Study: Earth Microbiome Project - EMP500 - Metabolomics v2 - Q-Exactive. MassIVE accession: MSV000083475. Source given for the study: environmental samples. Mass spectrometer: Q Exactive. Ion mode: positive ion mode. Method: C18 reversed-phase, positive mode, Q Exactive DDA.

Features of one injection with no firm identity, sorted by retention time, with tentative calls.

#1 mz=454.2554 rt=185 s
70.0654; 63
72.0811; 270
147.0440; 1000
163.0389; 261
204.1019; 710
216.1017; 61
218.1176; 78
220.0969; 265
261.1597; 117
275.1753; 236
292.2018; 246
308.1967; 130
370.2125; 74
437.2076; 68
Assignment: Neutral losses: C6H10O4 to 308.1967, C6H10O5 to 292.2018. Low-mass fragments fit 72.0811 C4H10N+, 70.0654 C4H8N+. Ranked ion formulas (unconfirmed): C22H36N3O7+ (97% of fragment height). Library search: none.

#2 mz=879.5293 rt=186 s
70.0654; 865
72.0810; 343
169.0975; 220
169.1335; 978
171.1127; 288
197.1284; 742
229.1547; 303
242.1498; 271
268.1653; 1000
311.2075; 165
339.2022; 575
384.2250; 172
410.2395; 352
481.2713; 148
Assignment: Low-mass fragments fit 171.1127 C8H15N2O2+, 169.1335 C9H17N2O+, 169.0975 C8H13N2O2+, 72.0810 C4H10N+, 70.0654 C4H8N+. Possible markers: 70.0654 (proline immonium). No formula scored well. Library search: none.

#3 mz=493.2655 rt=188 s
70.0655; 1000 <C4H8N+>
72.0811; 119 <C4H10N+>
86.0965; 142 <C5H12N+>
89.1074; 90 <C4H13N2+>
120.0807; 62 <C8H10N+>
147.0439; 81 <C9H7O2+>
163.0390; 358 <C9H7O3+>
173.1286; 128 <C8H17N2O2+>
179.0704; 46 <C10H11O3+>
196.0967; 192 <C10H14NO3+>
234.1128; 53 <C13H16NO3+>
251.1391; 242 <C13H19N2O3+>
293.1495; 831 <C15H21N2O4+>
331.0922; 65
Assignment: C24H37N4O7+; most likely C24H36N4O7 as [M+H]+. No structure assigned. Likely class: Polypeptides. A better scan would help confirm this. Confidence 0.93.
Ranked candidates for C24H36N4O7 [M+H]+: 13% CC(C)CC(NC(=O)C(N)C(C)C)C(=O)NC(CC(=O)O)C(=O)NC(Cc1ccccc1)C(=O)O (in silico); 87% not listed

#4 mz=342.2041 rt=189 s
60.0448; 645 <C2H6NO+>
67.0546; 77 <C5H7+>
70.0654; 177 <C4H8N+>
81.0701; 90 <C6H9+>
86.0965; 139 <C5H12N+>
93.0699; 61 <C7H9+>
95.0855; 107 <C7H11+>
109.1011; 109 <C8H13+>
121.1011; 86
135.1168; 66
169.1335; 62
208.2059; 97
226.2165; 350
244.2271; 1000 <C14H30NO2+ (H3PO4 lost)>
Assignment: Ion formula probably C14H33NO6P+. Confidence 0.79.

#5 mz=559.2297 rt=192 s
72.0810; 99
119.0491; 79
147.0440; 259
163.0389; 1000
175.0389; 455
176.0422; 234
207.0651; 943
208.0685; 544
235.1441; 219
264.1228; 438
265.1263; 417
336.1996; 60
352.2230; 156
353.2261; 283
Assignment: Low-mass fragments fit 72.0810 C4H10N+. No formula scored well. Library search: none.

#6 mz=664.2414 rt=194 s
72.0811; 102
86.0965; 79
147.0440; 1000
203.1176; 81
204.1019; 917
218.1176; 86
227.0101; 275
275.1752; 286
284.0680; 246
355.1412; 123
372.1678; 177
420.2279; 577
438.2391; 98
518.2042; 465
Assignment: Low-mass fragments fit 86.0965 C5H12N+, 72.0811 C4H10N+. No formula scored well. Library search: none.

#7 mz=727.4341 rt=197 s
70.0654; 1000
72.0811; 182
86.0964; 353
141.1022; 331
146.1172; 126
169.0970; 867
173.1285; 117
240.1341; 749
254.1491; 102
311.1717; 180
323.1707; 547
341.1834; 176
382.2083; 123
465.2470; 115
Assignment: Low-mass fragments fit 173.1285 C8H17N2O2+, 169.0970 C8H13N2O2+, 146.1172 C7H16NO2+, 141.1022 C7H13N2O+, 86.0964 C5H12N+, 72.0811 C4H10N+, 70.0654 C4H8N+. Possible markers: 86.0964 (leucine or isoleucine immonium), 70.0654 (proline immonium). No formula scored well. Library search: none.

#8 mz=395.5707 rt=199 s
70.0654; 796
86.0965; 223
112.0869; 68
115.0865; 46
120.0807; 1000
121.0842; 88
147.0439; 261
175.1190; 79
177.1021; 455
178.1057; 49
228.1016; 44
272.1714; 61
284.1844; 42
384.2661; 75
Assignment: Low-mass fragments fit 120.0807 C8H10N+, 112.0869 C5H10N3+, 86.0965 C5H12N+, 70.0654 C4H8N+. Possible markers: 120.0807 (phenylalanine immonium), 86.0965 (leucine or isoleucine immonium), 70.0654 (proline immonium). No formula scored well. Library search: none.
